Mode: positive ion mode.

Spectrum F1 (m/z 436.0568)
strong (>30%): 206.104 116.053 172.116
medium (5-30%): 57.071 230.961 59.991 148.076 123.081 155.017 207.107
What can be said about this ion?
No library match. Formula: undetermined. Low-mass fragments fit 123.081 C8H11O+, 57.071 C4H9+. Eluted at 33.2 min.

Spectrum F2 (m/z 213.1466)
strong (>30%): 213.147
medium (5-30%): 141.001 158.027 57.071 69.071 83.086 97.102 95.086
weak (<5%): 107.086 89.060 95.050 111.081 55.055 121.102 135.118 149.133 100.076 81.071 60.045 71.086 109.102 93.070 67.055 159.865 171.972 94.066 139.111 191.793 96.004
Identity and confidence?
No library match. Formula: undetermined. Low-mass fragments fit 89.060 C4H9O2+, 71.086 C5H11+, 57.071 C4H9+. Commonly read as 89.060 (polyethylene glycol unit), though other structures fit. Eluted at 33.2 min.

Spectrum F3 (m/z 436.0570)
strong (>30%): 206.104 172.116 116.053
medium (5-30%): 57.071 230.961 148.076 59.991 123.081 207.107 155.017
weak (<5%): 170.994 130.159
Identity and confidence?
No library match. Formula candidates: C12H22NO12S2+ (score 0.19, explains 94%). Low-mass fragments fit 123.081 C8H11O+, 57.071 C4H9+. Eluted at 33.2 min.

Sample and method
Source given for the study: environmental samples
Material: fracking fluid
Method: hydroxyl derivatization
Project: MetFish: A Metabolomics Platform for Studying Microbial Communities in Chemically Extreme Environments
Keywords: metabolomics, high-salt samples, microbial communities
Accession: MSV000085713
